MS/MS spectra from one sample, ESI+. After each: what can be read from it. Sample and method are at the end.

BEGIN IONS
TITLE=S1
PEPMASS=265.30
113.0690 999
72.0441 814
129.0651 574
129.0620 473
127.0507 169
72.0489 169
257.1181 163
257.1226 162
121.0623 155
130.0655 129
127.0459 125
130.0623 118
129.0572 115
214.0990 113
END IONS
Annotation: Not annotated. It comes off at 12.8 min.

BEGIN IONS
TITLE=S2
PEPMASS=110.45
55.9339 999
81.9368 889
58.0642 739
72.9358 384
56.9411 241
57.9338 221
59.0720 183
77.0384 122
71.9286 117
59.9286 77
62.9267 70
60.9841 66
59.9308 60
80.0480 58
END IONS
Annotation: Not annotated. It comes off at 12.8 min.

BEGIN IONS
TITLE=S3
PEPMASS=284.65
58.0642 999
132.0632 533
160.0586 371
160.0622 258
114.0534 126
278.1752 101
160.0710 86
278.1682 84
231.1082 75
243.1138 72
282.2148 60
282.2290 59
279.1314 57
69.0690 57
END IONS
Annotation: Not annotated. It comes off at 12.8 min.

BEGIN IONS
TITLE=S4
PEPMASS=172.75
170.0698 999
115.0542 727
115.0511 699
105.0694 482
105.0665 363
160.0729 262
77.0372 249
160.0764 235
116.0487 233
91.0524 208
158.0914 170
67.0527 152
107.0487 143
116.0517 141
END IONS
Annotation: Unknown. It comes off at 12.7 min.

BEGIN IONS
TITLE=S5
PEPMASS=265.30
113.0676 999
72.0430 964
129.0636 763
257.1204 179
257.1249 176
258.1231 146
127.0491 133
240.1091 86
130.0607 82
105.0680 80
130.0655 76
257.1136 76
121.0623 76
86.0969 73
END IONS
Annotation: No annotation. It comes off at 12.8 min.

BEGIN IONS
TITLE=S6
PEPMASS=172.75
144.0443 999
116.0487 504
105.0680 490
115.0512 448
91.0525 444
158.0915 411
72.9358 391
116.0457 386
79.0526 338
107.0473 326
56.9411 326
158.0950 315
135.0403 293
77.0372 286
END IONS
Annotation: No confident match or formula. It comes off at 12.8 min.

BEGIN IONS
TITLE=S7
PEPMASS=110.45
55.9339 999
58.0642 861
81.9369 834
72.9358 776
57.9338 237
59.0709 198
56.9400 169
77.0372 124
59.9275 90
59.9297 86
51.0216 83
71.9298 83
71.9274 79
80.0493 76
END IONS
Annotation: Unassigned. It comes off at 12.7 min.

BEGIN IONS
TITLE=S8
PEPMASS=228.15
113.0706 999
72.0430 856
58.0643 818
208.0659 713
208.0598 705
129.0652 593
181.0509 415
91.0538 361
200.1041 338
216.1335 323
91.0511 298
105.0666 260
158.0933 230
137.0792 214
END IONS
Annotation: Not annotated. It comes off at 12.7 min.

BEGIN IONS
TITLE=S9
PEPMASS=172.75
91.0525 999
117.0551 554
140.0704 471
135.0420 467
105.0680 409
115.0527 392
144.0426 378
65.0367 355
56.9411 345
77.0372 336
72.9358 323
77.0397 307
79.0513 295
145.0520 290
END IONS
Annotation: Unknown. It comes off at 12.8 min.

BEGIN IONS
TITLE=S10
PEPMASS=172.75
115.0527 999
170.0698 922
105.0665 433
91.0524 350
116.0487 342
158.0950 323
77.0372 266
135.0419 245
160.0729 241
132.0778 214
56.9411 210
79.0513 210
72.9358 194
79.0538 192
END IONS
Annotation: No confident match or formula. It comes off at 12.7 min.

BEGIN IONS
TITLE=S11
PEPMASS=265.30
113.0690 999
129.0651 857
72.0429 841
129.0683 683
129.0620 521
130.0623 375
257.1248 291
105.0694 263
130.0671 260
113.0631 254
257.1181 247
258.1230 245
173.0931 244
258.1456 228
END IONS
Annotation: No annotation. It comes off at 12.8 min.

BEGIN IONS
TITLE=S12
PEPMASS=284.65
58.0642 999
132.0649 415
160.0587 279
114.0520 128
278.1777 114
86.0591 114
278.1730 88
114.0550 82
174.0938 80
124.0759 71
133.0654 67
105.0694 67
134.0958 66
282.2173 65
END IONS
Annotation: Unknown. It comes off at 12.8 min.

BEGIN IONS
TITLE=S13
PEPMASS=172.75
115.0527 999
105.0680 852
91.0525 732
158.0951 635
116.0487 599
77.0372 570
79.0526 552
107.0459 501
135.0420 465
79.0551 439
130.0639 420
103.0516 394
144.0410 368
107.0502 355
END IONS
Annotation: Not annotated. It comes off at 12.8 min.

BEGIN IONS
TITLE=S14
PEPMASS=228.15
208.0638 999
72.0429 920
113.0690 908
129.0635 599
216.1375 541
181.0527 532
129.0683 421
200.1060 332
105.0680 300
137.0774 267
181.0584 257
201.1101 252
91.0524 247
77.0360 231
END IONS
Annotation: Not annotated. It comes off at 12.7 min.

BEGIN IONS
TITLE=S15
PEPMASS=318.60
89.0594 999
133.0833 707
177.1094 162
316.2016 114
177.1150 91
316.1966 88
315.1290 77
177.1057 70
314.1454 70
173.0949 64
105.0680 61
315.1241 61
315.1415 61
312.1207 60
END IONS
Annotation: Fragments with one fitting formula: 89.0594 C4H9O2+. Commonly read as 89.0594 (polyethylene glycol unit), though other structures fit. It comes off at 12.7 min.

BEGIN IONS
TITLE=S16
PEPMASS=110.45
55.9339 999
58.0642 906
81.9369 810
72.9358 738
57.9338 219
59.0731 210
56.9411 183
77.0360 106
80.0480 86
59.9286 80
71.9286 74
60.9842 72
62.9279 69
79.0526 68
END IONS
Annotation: No annotation. It comes off at 12.8 min.

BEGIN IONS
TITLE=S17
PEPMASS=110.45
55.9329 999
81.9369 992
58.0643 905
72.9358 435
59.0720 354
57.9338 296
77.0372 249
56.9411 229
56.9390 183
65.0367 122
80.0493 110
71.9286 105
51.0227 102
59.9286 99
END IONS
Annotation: Not annotated. It comes off at 12.8 min.

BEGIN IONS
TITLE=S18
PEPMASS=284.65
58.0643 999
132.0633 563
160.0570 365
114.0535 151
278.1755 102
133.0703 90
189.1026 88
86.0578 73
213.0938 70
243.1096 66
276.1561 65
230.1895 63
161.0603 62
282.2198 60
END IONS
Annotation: Unknown. It comes off at 12.8 min.

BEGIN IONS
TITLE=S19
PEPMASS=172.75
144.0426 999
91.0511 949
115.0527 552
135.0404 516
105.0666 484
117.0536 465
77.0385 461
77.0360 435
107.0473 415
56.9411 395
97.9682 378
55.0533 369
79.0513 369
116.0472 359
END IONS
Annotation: Unknown. It comes off at 12.8 min.

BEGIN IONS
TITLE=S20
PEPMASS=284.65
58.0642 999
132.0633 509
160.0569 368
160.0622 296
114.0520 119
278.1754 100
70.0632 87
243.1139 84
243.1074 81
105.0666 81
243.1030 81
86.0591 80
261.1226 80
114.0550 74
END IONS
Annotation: Unknown. It comes off at 12.8 min.

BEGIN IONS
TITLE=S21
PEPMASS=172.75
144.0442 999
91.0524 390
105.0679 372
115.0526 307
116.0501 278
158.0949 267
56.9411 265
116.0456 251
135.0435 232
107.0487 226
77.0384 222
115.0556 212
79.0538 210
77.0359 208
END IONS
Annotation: Unknown. It comes off at 12.8 min.

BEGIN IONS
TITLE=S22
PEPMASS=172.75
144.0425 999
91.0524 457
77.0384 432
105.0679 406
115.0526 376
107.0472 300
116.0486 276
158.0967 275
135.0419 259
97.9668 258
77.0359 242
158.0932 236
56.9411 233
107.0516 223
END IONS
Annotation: Unknown. It comes off at 12.8 min.

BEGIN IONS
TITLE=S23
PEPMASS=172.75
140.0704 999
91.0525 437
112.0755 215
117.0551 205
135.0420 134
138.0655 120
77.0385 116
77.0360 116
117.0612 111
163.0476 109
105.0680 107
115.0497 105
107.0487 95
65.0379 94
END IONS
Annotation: Unassigned. It comes off at 12.8 min.

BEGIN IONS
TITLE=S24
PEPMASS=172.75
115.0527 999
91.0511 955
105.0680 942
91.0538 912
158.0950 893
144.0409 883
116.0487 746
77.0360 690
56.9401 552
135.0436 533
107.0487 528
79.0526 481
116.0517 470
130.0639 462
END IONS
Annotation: Unknown. It comes off at 12.8 min.

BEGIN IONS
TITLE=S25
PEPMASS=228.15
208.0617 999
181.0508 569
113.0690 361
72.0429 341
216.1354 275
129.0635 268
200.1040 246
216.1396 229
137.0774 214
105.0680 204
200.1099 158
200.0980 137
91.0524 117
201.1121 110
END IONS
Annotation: Not annotated. It comes off at 12.7 min.

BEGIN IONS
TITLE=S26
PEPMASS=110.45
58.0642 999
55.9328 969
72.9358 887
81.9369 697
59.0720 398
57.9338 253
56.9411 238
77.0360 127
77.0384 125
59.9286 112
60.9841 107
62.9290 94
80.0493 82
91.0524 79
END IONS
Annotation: Not annotated. It comes off at 12.7 min.

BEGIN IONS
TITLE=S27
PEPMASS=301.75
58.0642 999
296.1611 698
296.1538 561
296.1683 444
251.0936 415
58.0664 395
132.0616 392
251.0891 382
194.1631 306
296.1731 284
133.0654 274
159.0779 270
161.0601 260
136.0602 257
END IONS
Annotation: Unknown. It comes off at 12.8 min.

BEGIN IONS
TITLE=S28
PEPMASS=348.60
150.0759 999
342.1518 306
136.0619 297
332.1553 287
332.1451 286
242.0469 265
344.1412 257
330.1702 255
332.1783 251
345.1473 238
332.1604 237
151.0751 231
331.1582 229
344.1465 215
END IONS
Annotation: Fragments with one fitting formula: 136.0619 C5H6N5+. Commonly read as 136.0619 (protonated adenine), though other structures fit. It comes off at 12.8 min.

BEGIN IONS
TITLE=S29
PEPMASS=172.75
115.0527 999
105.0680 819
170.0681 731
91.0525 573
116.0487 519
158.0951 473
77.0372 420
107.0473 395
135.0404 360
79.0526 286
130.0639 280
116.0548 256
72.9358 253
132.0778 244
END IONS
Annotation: Not annotated. It comes off at 12.7 min.

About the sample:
Source given for the study: Water
Study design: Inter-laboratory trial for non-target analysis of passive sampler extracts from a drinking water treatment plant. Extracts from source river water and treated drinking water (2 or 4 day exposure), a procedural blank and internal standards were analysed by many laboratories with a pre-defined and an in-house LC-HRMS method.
Method: in-house method, reversed-phase LC-HRMS
Material: river water passive sampler extract
